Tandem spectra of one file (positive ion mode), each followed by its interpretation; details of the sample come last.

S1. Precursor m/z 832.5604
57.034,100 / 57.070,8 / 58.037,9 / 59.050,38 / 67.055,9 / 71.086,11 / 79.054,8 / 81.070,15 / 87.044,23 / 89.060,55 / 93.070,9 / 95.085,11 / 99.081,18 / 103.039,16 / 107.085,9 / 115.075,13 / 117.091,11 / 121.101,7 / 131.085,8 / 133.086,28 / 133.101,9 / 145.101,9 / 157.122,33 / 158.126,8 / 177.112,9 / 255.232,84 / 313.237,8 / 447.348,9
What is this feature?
Ion C40H82NO16+, likely [M+NH4]+ of C40H78O16; structure open. A better scan would help confirm this. Confidence 0.74. tR 7.2 min.
Peaks: m/z 447.348 C28H47O4+; m/z 313.237 C18H33O4+; m/z 255.232 C16H31O2+; m/z 177.112 C8H17O4+; m/z 157.122 C9H17O2+; m/z 145.101 C11H13+; m/z 131.085 C10H11+; m/z 121.101 C9H13+; m/z 117.091 C6H13O2+; m/z 115.075 C6H11O2+; m/z 107.085 C8H11+; m/z 103.039 C4H7O3+; m/z 99.081 C6H11O+; m/z 95.085 C7H11+; m/z 93.070 C7H9+; m/z 89.060 C4H9O2+; m/z 87.044 C4H7O2+; m/z 81.070 C6H9+; m/z 79.054 C6H7+; m/z 71.086 C5H11+; m/z 67.055 C5H7+; m/z 59.050 C3H7O+; m/z 57.070 C4H9+; m/z 57.034 C3H5O+
Structure candidates for C40H78O16 [M+NH4]+, most likely first: CCCCCCCCCCCC(=O)OCCOCCOCCOCCOCCOCCOCCOCCOCCOCCOCCOCCOCCOC(C)=O (in silico) (10%); not listed (90%)

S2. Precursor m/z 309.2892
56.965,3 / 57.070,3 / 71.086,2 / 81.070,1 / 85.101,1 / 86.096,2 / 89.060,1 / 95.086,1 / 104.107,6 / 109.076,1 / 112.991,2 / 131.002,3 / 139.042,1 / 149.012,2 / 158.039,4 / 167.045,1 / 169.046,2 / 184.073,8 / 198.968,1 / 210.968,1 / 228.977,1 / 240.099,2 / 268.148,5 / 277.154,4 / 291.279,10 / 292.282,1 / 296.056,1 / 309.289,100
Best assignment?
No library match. Formula: undetermined. Precursor loses H2O to 291.279. Small ions: 109.076 C6H9N2+, 104.107 C5H14NO+, 95.086 C7H11+, 89.060 C4H9O2+, 86.096 C5H12N+, 85.101 C6H13+, 81.070 C6H9+, 71.086 C5H11+, 57.070 C4H9+. tR 6.2 min.

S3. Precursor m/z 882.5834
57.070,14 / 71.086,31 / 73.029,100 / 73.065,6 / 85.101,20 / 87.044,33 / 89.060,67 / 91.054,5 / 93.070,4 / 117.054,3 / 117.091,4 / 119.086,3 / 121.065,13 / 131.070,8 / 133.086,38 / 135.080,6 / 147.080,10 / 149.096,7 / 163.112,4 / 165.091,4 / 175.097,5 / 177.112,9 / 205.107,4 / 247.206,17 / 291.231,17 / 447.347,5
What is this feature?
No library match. Formula: undetermined. Small ions: 149.096 C10H13O+, 135.080 C9H11O+, 131.070 C6H11O3+, 121.065 C8H9O+, 89.060 C4H9O2+, 87.044 C4H7O2+, 85.101 C6H13+, 73.065 C4H9O+, 73.029 C3H5O2+, 71.086 C5H11+, 57.070 C4H9+. tR 7.0 min.

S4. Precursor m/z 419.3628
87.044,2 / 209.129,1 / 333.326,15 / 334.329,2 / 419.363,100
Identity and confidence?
The ion is C26H47N2O2+. A better scan would help confirm this. Confidence 0.95. tR 7.6 min.
Peaks: m/z 419.363 C26H47N2O2+ precursor; m/z 333.326 C22H41N2+ (C4H6O2 lost); m/z 209.129 C11H17N2O2+; m/z 87.044 C4H7O2+

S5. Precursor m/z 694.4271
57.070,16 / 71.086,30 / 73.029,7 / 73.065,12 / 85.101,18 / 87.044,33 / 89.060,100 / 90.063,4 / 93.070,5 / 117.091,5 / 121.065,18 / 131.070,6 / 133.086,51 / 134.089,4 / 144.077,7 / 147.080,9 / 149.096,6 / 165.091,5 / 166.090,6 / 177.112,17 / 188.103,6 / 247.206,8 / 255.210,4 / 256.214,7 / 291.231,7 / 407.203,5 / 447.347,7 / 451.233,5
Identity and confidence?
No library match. Tentative formulas, best first: C36H60N3O10+ 0.09. Small ions: 149.096 C10H13O+, 131.070 C6H11O3+, 121.065 C8H9O+, 117.091 C6H13O2+, 89.060 C4H9O2+, 87.044 C4H7O2+, 85.101 C6H13+, 73.065 C4H9O+, 73.029 C3H5O2+, 71.086 C5H11+, 57.070 C4H9+. tR 6.6 min.

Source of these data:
Sample origin: Homo sapiens
Mass spectrometer: Q Exactive
Study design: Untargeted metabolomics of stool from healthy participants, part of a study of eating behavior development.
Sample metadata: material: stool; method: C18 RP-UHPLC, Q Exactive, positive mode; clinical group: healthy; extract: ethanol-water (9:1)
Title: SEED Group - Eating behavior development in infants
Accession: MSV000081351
